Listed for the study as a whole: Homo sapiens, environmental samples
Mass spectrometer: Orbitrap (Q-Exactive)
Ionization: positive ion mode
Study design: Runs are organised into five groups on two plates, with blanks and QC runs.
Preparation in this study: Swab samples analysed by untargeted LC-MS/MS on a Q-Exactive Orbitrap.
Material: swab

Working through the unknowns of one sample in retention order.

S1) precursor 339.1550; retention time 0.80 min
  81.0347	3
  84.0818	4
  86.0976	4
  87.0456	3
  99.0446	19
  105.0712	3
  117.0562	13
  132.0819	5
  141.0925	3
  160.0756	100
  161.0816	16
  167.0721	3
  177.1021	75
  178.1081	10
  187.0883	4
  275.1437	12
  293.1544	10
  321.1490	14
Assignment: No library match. Formula: undetermined. Neutral losses: C6H10O5 to 177.1021. By mass alone: 99.0446 C5H7O2+.

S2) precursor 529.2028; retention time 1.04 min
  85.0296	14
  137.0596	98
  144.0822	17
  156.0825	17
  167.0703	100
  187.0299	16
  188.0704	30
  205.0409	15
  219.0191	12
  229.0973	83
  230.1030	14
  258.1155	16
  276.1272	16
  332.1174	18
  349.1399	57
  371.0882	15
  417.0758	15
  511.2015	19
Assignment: Likely formula C23H32N2O12 ([M+H]+, ion C23H33N2O12+). A better scan would help confirm this. Estimated probability 0.91.
Annotated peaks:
417.0758 C15H17N2O12+ (C8H16 lost)
349.1399 C17H21N2O6+ (C6H12O6 lost)
332.1174 C10H22NO11+ (C13H11NO lost)
276.1272 C18H16N2O+•
258.1155 C18H14N2+•
229.0973 C13H13N2O2+
188.0704 C11H10NO2+
167.0703 C9H11O3+
137.0596 C8H9O2+

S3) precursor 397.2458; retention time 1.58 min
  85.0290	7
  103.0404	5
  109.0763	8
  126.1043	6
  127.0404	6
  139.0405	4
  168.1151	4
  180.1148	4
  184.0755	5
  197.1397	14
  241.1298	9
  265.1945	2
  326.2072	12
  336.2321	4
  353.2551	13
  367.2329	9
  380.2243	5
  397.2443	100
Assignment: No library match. Formula: undetermined. Neutral losses: CO2 to 353.2551. By mass alone: 109.0763 C6H9N2+, 85.0290 C4H5O2+.

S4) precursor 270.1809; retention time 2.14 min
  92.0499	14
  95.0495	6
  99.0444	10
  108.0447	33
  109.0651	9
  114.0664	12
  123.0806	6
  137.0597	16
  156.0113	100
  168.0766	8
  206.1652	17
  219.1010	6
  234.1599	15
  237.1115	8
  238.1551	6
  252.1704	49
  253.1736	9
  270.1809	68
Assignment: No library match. Formula: undetermined. Neutral losses: H2O to 252.1704, 2 H2O to 234.1599, CH2O2 + H2O to 206.1652. By mass alone: 168.0766 C7H10N3O2+, 109.0651 C7H9O+, 108.0447 C6H6NO+, 99.0444 C5H7O2+, 95.0495 C6H7O+, 92.0499 C6H6N+.

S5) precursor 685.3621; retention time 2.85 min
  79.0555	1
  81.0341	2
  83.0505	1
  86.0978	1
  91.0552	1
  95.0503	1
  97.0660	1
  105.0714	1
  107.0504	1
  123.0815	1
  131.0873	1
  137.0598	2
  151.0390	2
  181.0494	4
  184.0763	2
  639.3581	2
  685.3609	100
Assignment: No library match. Formula: undetermined. Neutral losses: CH2O2 to 639.3581. By mass alone: 91.0552 C7H7+, 81.0341 C5H5O+.

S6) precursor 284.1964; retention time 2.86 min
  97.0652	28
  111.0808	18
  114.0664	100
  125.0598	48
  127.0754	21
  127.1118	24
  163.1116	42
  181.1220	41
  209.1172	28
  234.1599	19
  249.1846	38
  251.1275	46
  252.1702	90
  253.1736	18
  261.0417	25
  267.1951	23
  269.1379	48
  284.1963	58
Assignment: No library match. Formula: undetermined. Neutral losses: CH4O to 252.1702. By mass alone: 111.0808 C7H11O+, 97.0652 C6H9O+.

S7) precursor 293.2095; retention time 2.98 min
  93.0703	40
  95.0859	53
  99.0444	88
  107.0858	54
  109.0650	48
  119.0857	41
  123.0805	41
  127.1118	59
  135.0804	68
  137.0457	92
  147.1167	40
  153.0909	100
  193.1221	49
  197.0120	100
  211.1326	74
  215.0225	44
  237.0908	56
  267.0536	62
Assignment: Likely formula C18H28O3 ([M+H]+, ion C18H29O3+). Estimated probability 0.92.
Annotated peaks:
211.1326 C12H19O3+ (C6H10 lost)
193.1221 C12H17O2+ (C6H12O lost)
153.0909 C9H13O2+ (C9H16O lost)
147.1167 C11H15+ (C7H14O3 lost)
135.0804 C9H11O+ (C9H18O2 lost)
127.1118 C8H15O+ (C10H14O2 lost)
119.0857 C9H11+ (C9H18O3 lost)
109.0650 C7H9O+ (C11H20O2 lost)
107.0858 C8H11+ (C10H18O3 lost)
99.0444 C5H7O2+ (C13H22O lost)
95.0859 C7H11+ (C11H18O3 lost)
93.0703 C7H9+

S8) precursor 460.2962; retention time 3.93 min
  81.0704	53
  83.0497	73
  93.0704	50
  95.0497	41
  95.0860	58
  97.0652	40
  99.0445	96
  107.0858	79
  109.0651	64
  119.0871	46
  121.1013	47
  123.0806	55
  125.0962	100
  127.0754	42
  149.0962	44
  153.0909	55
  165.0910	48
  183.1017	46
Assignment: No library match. Ranked ion formulas (unconfirmed): C29H38N3O2+ (score 0.28, explains 87%). By mass alone: 121.1013 C9H13+, 109.0651 C7H9O+, 107.0858 C8H11+, 99.0445 C5H7O2+, 97.0652 C6H9O+, 95.0860 C7H11+, 95.0497 C6H7O+, 93.0704 C7H9+, 83.0497 C5H7O+, 81.0704 C6H9+.

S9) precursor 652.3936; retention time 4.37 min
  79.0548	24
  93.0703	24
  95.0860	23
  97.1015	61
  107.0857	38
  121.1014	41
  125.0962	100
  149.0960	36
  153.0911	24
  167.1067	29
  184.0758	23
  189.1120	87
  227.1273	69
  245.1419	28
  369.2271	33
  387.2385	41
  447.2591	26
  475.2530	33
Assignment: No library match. Ranked ion formulas (unconfirmed): C31H58NO13+ (score 0.14, explains 100%). By mass alone: 121.1014 C9H13+, 107.0857 C8H11+, 97.1015 C7H13+, 95.0860 C7H11+, 93.0703 C7H9+, 79.0548 C6H7+.

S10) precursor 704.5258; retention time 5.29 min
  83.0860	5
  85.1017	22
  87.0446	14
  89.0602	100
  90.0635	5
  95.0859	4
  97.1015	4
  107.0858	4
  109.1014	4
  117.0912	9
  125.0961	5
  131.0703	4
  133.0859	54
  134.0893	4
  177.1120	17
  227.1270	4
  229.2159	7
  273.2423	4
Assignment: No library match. Ranked ion formulas (unconfirmed): C38H75NO8P+ (score 0.14, explains 93%). By mass alone: 89.0602 C4H9O2+, 87.0446 C4H7O2+, 85.1017 C6H13+.

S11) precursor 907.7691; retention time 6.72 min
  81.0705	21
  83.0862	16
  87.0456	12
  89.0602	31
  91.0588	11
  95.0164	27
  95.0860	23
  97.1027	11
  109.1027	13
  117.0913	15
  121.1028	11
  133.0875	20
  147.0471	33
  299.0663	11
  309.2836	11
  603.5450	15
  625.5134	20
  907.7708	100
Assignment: Best ion formula, uncertain: C57H104NaO6+.

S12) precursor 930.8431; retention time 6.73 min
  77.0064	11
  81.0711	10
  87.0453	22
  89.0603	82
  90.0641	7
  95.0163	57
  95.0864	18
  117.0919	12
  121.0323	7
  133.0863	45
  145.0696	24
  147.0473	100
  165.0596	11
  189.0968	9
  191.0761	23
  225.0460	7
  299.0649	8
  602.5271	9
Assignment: Best ion formula, uncertain: C59H112NO6+.

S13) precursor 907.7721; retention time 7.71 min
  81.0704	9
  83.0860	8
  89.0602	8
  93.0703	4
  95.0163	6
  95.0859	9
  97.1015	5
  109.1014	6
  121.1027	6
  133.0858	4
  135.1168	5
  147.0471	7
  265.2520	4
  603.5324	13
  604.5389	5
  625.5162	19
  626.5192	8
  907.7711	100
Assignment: Best ion formula, uncertain: C57H104NaO6+.
Annotated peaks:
907.7711 C57H104NaO6+ precursor
265.2520 C18H33O+
135.1168 C10H15+
109.1014 C8H13+
97.1015 C7H13+
95.0859 C7H11+
93.0703 C7H9+
83.0860 C6H11+
81.0704 C6H9+

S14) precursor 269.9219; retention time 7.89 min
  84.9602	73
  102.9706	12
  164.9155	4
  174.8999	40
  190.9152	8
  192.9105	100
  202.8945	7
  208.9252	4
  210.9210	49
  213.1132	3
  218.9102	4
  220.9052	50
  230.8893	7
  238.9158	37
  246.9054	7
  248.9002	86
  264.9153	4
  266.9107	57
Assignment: Likely inorganic or metal-containing ion. Estimated probability 0.80.
